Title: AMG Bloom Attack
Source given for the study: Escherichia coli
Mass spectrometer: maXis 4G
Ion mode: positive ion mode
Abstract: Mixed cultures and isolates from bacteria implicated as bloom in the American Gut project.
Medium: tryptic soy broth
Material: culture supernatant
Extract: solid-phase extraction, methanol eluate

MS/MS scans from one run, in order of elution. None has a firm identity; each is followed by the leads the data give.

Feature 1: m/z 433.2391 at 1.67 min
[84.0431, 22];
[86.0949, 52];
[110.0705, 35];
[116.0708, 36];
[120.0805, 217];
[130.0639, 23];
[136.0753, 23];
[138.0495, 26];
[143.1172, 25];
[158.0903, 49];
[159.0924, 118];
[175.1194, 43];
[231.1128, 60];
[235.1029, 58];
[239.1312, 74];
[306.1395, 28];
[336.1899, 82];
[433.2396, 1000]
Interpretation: Tentative composition C20H34N4NaO5+. Another ion of the same compound would help confirm this. Estimated probability 0.50.
Fragment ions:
433.2396: C20H34N4NaO5+ (precursor)
306.1395: C13H21N3NaO4+
159.0924: C10H11N2+
158.0903: C4H13N3NaO2+
143.1172: C7H15N2O+
136.0753: C8H10NO+
120.0805: C8H10N+
116.0708: C5H10NO2+
110.0705: C5H8N3+
86.0949: C5H12N+

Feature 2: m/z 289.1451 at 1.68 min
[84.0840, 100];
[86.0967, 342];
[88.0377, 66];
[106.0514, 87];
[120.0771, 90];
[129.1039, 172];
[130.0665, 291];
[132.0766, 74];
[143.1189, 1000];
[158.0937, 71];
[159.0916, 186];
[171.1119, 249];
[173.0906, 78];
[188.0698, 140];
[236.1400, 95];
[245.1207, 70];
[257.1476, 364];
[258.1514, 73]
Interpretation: Low-mass fragments fit 88.0377 C3H6NO2+, 86.0967 C5H12N+.

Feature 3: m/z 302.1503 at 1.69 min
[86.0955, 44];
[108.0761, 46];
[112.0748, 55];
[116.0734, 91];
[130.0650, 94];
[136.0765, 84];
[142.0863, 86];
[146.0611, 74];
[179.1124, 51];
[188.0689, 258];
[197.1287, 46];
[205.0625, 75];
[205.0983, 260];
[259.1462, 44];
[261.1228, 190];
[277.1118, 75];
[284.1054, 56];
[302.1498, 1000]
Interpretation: Tentative composition C16H20N3O3+. Estimated probability 0.60.
Fragment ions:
302.1498: C16H20N3O3+ (precursor)
261.1228: C14H17N2O3+ (loss of C2H3N)
259.1462: C15H19N2O2+ (loss of HNCO)
205.0983: C11H13N2O2+ (loss of C5H7NO)
197.1287: C10H17N2O2+
188.0689: C11H10NO2+
146.0611: C9H8NO+
142.0863: C7H12NO2+
136.0765: C8H10NO+
130.0650: C9H8N+
112.0748: C6H10NO+
86.0955: C5H12N+

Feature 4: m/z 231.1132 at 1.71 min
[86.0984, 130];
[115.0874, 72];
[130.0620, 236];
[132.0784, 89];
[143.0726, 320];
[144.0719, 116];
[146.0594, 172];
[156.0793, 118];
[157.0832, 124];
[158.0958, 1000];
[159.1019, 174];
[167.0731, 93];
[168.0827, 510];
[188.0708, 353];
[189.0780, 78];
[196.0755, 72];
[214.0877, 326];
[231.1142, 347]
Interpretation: Likely Tetrahydroharman-3-carboxylic acid, CC1NC(C(=O)O)Cc2c1[nH]c1ccccc21 (C13H14N2O2, [M+H]+). Estimated probability 0.81.
Ranked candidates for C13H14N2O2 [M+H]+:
Tetrahydroharman-3-carboxylic acid, CC1NC(C(=O)O)Cc2c1[nH]c1ccccc21, p=0.81
something else, p=0.19
Fragment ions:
231.1142: C13H15N2O2+ (precursor)
214.0877: C13H12NO2+ (loss of NH3)
196.0755: C13H10NO+ (loss of H2O + NH3)
188.0708: C11H10NO2+ (loss of C2H5N)
158.0958: C11H12N+ (loss of C2H3NO2)
156.0793: C11H10N+ (loss of C2H5NO2)
146.0594: C9H8NO+ (loss of C4H7NO)
115.0874: C5H11N2O+

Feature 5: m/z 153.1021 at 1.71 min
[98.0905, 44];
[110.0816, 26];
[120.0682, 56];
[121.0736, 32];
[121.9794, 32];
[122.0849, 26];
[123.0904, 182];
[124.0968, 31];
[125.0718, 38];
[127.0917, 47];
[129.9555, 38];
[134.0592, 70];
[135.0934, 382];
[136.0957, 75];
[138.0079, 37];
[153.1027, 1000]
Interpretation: Composition C8H13N2O+; not identified further. This scan alone may not settle the call.

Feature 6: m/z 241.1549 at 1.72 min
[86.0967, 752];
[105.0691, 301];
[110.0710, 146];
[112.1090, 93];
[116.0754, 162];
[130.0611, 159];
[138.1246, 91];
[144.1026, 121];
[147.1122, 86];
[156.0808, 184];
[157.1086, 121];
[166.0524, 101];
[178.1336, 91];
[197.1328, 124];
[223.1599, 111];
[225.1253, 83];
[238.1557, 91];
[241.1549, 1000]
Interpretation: Composition C12H21N2O3+; not identified further. This scan alone may not settle the call. Estimated probability 0.93.
Fragment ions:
241.1549: C12H21N2O3+ (precursor)
225.1253: C11H17N2O3+ (loss of CH4)
156.0808: C11H10N+ (loss of CH11NO3)
147.1122: C6H15N2O2+ (loss of C6H6O)
144.1026: C7H14NO2+ (loss of C5H7NO)
105.0691: C8H9+
86.0967: C5H12N+

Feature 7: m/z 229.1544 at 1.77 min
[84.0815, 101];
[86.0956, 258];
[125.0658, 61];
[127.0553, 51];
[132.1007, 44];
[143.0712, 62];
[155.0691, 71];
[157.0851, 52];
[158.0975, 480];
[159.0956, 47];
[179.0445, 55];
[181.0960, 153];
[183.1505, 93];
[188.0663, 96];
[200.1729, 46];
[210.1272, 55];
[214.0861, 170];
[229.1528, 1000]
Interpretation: Ion C11H21N2O3+, likely [M+H]+ of C11H20N2O3; structure open. Likely class: Carboxylic acids and derivatives. This scan alone may not settle the call. Estimated probability 0.75.
Fragment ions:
229.1528: C11H21N2O3+ (precursor)
183.1505: C10H19N2O+ (loss of CH2O2)
181.0960: C9H13N2O2+ (loss of C2H8O)
158.0975: C11H12N+ (loss of H9NO3)
157.0851: C8H13O3+ (loss of C3H8N2)
155.0691: C8H11O3+ (loss of C3H10N2)
143.0712: C7H11O3+ (loss of C4H10N2)
132.1007: C6H14NO2+ (loss of C5H7NO)
86.0956: C5H12N+
84.0815: C5H10N+

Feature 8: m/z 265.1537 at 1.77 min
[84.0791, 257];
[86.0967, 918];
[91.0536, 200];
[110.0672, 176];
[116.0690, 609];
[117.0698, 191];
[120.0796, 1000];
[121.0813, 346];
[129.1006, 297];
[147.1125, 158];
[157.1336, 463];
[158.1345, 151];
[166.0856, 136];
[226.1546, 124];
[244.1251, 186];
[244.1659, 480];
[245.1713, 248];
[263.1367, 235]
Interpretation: Tentative composition C14H21N2O3+. Estimated probability 0.62.
Fragment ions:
166.0856: C9H12NO2+ (loss of C5H9NO)
157.1336: C8H17N2O+
147.1125: C6H15N2O2+
129.1006: C6H13N2O+
120.0796: C8H10N+
116.0690: C5H10NO2+
91.0536: C7H7+
86.0967: C5H12N+
84.0791: C5H10N+

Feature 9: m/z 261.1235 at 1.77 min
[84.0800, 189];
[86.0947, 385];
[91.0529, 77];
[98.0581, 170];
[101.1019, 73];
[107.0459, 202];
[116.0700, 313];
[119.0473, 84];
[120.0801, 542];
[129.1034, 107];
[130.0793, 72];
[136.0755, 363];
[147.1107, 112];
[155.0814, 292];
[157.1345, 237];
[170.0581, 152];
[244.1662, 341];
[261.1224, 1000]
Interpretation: [M+H]+ of C14H16N2O3; probably cyclo(tyrosyl-prolyl), O=C1NC(Cc2ccc(O)cc2)C(=O)N2CCCC12 or a near isomer. Estimated probability 0.83.
Ranked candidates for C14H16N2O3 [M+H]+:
cyclo(tyrosyl-prolyl), O=C1NC(Cc2ccc(O)cc2)C(=O)N2CCCC12, p=0.83
O=C1NC2CCCN(C2=O)C1Cc1ccc(O)cc1, p=0.07
something else, p=0.10
Fragment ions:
261.1224: C14H17N2O3+ (precursor)
170.0581: C11H8NO+ (loss of C3H9NO2)
155.0814: C7H11N2O2+
136.0755: C8H10NO+
129.1034: C6H13N2O+
120.0801: C8H10N+
116.0700: C5H10NO2+
107.0459: C2H7N2O3+
91.0529: C7H7+
86.0947: C5H12N+
84.0800: C5H10N+

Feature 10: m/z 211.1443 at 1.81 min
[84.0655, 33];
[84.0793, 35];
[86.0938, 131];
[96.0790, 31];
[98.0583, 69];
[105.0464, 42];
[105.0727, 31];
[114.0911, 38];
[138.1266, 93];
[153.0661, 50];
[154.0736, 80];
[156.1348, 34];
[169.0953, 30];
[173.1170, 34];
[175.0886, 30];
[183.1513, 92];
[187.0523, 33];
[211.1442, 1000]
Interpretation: Tentative composition C11H19N2O2+.

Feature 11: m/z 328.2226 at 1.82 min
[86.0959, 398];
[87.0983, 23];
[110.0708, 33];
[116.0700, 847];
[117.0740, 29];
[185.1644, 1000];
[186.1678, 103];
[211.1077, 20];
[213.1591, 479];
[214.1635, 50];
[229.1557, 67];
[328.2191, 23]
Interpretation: Tentatively Ile-Val-Pro, CCC(C)C(N)C(=O)NC(C(=O)N1CCCC1C(=O)O)C(C)C or a related isomer (C16H29N3O4, [M+H]+). Estimated probability 0.52.
Ranked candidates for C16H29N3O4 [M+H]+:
Val-Leu-Pro, CC(C)CC(NC(=O)C(N)C(C)C)C(=O)N1CCCC1C(=O)O, p=0.29
Val-Ile-Pro, CCC(C)C(NC(=O)C(N)C(C)C)C(=O)N1CCCC1C(=O)O, p=0.14
Ile-Val-Pro, CCC(C)C(N)C(=O)NC(C(=O)N1CCCC1C(=O)O)C(C)C, p=0.06
Leu-Val-Pro, CC(C)CC(N)C(=O)NC(C(=O)N1CCCC1C(=O)O)C(C)C, p=0.05
something else, p=0.46
Fragment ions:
328.2191: C16H30N3O4+ (precursor)
229.1557: C11H21N2O3+ (loss of C5H9NO)
213.1591: C11H21N2O2+
185.1644: C10H21N2O+
116.0700: C5H10NO2+
86.0959: C5H12N+

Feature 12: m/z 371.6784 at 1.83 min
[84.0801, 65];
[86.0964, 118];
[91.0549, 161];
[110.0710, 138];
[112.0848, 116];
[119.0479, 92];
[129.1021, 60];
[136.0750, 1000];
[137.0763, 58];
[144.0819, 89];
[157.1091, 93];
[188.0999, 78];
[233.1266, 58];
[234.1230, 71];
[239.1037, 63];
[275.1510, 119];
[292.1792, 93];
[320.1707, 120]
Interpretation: Low-mass fragments fit 91.0549 C7H7+, 86.0964 C5H12N+, 84.0801 C5H10N+.

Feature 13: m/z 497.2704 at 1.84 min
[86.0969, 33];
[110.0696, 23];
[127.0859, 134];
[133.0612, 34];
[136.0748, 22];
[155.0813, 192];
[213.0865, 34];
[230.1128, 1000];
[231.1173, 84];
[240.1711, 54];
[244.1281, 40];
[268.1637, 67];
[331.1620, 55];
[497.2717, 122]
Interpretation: Tentatively CCC(C)C(NC(=O)C1CCCN1C(=O)CN)C(=O)N1CCCC1C(=O)NC(CC(N)=O)C(=O)O or a related isomer (C22H36N6O7, [M+H]+). Estimated probability 0.52.
Ranked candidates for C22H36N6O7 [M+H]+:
CCC(C)C(NC(=O)C1CCCN1C(=O)CN)C(=O)N1CCCC1C(=O)NC(CC(N)=O)C(=O)O, p=0.30
CC(C)CC(NC(=O)C1CCCN1C(=O)CN)C(=O)N1CCCC1C(=O)NC(CC(N)=O)C(=O)O (in silico), p=0.10
something else, p=0.60
Fragment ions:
497.2717: C22H37N6O7+ (precursor)
244.1281: C10H18N3O4+
240.1711: C12H22N3O2+
230.1128: C9H16N3O4+
155.0813: C7H11N2O2+
127.0859: C6H11N2O+

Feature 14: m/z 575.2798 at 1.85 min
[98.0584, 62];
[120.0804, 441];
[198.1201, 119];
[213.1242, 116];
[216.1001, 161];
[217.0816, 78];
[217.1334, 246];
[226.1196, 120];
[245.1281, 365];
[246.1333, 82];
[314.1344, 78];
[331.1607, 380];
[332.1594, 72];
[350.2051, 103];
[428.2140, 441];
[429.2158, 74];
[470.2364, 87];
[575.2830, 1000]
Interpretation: [M+H]+ of C27H38N6O8; probably NC(=O)CCC(NC(=O)C1CCCN1C(=O)C1CCCN1C(=O)C(N)Cc1ccccc1)C(=O)NC(CO)C(=O)O or a near isomer. Estimated probability 0.74.
Ranked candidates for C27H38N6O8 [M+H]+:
NC(=O)CCC(NC(=O)C1CCCN1C(=O)C1CCCN1C(=O)C(N)Cc1ccccc1)C(=O)NC(CO)C(=O)O, p=0.74
something else, p=0.26
Fragment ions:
575.2830: C27H39N6O8+ (precursor)
331.1607: C13H23N4O6+
314.1344: C13H20N3O6+
245.1281: C14H17N2O2+
226.1196: C10H16N3O3+
217.1334: C13H17N2O+
213.1242: C10H17N2O3+
120.0804: C8H10N+

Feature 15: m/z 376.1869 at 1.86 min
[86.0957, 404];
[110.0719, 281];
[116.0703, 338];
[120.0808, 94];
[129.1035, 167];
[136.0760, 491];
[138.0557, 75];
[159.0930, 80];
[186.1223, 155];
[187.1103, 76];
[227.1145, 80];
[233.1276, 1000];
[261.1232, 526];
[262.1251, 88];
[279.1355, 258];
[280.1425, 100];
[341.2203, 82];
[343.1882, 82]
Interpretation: Tentatively Pro-Tyr-Pro, O=C(NC(Cc1ccc(O)cc1)C(=O)N1CCCC1C(=O)O)C1CCCN1 or a related isomer (C19H25N3O5, [M+H]+). Estimated probability 0.56.
Ranked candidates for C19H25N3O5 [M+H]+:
Pro-Tyr-Pro, O=C(NC(Cc1ccc(O)cc1)C(=O)N1CCCC1C(=O)O)C1CCCN1, p=0.56
Tyr-Pro-Pro, NC(Cc1ccc(O)cc1)C(=O)N1CCCC1C(=O)N1CCCC1C(=O)O, p=0.04
something else, p=0.40
Fragment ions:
280.1425: C17H18N3O+ (loss of C2H8O4)
279.1355: C14H19N2O4+ (loss of C5H7NO)
261.1232: C14H17N2O3+
233.1276: C13H17N2O2+
186.1223: C8H16N3O2+
159.0930: C10H11N2+
138.0557: C7H8NO2+
136.0760: C8H10NO+
129.1035: C6H13N2O+
120.0808: C8H10N+
116.0703: C5H10NO2+
110.0719: C5H8N3+
86.0957: C5H12N+
